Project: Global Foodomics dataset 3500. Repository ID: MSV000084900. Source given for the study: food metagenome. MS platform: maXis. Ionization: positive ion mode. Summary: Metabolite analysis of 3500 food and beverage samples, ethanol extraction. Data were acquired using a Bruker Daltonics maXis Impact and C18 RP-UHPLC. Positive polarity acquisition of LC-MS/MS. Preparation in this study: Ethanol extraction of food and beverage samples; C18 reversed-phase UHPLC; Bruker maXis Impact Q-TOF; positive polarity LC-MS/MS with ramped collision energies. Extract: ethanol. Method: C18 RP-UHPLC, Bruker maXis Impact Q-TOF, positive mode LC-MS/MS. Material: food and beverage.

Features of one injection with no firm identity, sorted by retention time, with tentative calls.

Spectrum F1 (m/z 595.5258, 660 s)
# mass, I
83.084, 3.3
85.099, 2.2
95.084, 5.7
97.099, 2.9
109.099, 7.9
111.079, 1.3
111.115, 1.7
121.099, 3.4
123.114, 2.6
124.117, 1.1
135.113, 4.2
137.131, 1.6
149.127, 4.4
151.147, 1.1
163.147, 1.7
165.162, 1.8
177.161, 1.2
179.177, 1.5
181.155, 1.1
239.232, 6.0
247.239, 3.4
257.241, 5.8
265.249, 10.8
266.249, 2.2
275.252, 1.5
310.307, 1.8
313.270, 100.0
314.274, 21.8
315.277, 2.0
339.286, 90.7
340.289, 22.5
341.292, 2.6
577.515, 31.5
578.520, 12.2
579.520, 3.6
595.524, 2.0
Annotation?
Tentative composition C37H71O5+. This scan alone may not settle the call. Much of the strong signal is not assigned to this ion.

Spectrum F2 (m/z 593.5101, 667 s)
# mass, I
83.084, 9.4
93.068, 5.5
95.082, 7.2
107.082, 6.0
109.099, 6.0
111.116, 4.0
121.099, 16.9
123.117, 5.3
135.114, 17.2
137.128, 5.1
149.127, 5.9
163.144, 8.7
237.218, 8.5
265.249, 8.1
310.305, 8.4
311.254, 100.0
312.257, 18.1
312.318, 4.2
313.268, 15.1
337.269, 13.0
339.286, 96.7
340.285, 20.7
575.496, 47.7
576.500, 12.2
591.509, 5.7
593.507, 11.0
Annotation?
Tentative composition C37H69O5+. This scan alone may not settle the call. Much of the strong signal is not assigned to this ion.

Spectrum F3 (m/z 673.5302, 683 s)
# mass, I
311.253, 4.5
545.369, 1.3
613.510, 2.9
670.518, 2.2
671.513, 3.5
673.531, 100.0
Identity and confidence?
Likely inorganic or metal-containing ion. Estimated probability 0.65.

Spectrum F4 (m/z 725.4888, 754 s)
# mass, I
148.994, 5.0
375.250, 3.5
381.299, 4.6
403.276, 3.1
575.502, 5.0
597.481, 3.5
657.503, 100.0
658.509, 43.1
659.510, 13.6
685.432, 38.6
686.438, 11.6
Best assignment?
Tentative composition C39H73NaO8P+. What was isolated is the M+2 isotope of that ion.

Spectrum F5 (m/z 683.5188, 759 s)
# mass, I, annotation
95.083, 1.1, 
121.097, 1.5, 
123.115, 1.2, 
263.234, 1.2, C16H32NaO+
265.251, 1.5, 
379.282, 7.8, 
380.277, 1.5, 
381.297, 8.3, C21H42NaO4+
382.299, 1.5, 
401.260, 4.6, 
402.270, 1.9, 
403.275, 4.8, 
601.515, 9.4, C37H70NaO4+ loss of C4H2O2
602.524, 2.9, 
623.500, 4.4, C39H68NaO4+ loss of C2H4O2
624.497, 1.9, 
680.554, 1.1, 
683.519, 100.0, C41H72NaO6+ precursor
Identity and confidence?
Tentative composition C41H72NaO6+.

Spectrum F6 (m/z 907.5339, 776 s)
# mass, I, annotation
552.214, 1.8, 
553.219, 100.0, C33H30N4NaO3+
554.222, 34.2, 
555.223, 6.7, 
556.221, 2.1, 
569.211, 1.1, 
597.206, 9.7, 
598.217, 2.2, 
628.230, 3.3, 
629.236, 43.4, 
630.239, 18.8, 
631.242, 4.5, 
907.533, 36.7, C55H72N4NaO6+ precursor
What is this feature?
Tentative composition C55H72N4NaO6+. Estimated probability 0.51.
Possible structures for C55H72N4O6 [M+Na]+ (probability): 13% Pheophytin-b, C=Cc1c(C)c2cc3nc(c4c5[nH]c(cc6nc(cc1[nH]2)C(C=O)=C6CC)c(C)c5C(=O)C4C(=O)OC)C(CCC(=O)OCC=C(C)CCCC(C)CCCC(C)CCCC(C)C)C3C | 87% other

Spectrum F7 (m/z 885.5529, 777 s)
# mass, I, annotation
534.221, 1.9, 
545.221, 2.3, 
547.233, 56.1, C33H31N4O4+
548.236, 22.1, 
549.238, 4.6, 
575.233, 2.4, 
579.263, 5.2, C34H35N4O5+
580.261, 3.0, 
605.233, 2.8, 
606.246, 26.2, C35H34N4O6+•
607.254, 100.0, C35H35N4O6+
608.256, 27.2, 
609.260, 5.5, 
610.265, 2.0, 
857.555, 3.6, 
858.560, 4.1, 
885.550, 55.7, C55H73N4O6+ precursor
Identity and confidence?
Likely formula C55H72N4O6 ([M+H]+, ion C55H73N4O6+). Likely class: Tetrapyrroles and derivatives. Estimated probability 0.90.
Possible structures for C55H72N4O6 [M+H]+ (probability): 30% C=CC1=C(C)C2=NC1=CC1=NC(=C(CC)C1=CO)C=c1[nH]c3c(c1C)C(=O)C(C(=O)OC)C=3C1=NC(=C2)C(C)C1CCC(=O)OCC=C(C)CCCC(C)CCCC(C)CCCC(C)C | 7% C=CC1=C(C)C2=NC1=CC1=NC(=CC3=NC4=C(C5=NC(=C2)C(C)C5CCC(=O)OCC=C(C)CCCC(C)CCCC(C)CCCC(C)C)C(O)(C(=O)OC)C(=O)C4=C3C)C(CC)=C1C | 4% C=CC1=C2C=C3N=C(C=c4[nH]c5c(c4C)C(=O)C(C(=O)OC)C=5C4=NC(=CC(=N2)C1=CO)C(C)C4CCC(=O)OCC=C(C)CCCC(C)CCCC(C)CCCC(C)C)C(CC)=C3C | 59% other

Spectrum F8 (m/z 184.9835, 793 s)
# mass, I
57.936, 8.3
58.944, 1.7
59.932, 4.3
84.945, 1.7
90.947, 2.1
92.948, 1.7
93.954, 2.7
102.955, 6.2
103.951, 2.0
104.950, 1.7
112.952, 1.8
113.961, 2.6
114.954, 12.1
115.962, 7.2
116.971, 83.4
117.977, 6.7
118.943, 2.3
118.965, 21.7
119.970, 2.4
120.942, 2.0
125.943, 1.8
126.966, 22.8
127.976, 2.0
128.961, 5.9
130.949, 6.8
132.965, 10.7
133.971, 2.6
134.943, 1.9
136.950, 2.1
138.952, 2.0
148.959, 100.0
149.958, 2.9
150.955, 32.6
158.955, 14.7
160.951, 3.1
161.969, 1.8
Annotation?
Likely inorganic or metal-containing ion. Estimated probability 0.80.

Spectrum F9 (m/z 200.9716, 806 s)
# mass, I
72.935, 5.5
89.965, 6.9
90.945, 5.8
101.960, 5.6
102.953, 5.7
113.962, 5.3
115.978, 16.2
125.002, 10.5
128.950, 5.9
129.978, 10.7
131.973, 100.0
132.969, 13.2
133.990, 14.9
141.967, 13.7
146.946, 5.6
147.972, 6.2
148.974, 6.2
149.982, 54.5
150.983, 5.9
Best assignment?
Likely inorganic or metal-containing ion. Estimated probability 0.80.
